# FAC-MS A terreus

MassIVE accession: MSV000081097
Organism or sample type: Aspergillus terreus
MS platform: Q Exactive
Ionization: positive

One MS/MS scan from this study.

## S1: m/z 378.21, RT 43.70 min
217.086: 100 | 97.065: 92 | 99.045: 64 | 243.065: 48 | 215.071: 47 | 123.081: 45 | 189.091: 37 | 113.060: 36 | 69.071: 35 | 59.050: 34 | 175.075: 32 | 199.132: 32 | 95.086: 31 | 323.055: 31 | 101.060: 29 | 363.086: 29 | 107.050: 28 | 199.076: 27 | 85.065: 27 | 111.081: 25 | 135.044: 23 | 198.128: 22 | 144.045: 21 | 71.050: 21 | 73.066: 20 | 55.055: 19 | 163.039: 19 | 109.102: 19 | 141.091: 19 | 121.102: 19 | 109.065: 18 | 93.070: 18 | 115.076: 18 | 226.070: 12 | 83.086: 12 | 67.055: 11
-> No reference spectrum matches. No confident formula. Fragments with one fitting formula: 141.091 C8H13O2+, 123.081 C8H11O+, 121.102 C9H13+, 115.076 C6H11O2+, 113.060 C6H9O2+, 111.081 C7H11O+, 109.102 C8H13+, 109.065 C7H9O+, 107.050 C7H7O+, 101.060 C5H9O2+, 99.045 C5H7O2+, 97.065 C6H9O+, 93.070 C7H9+.
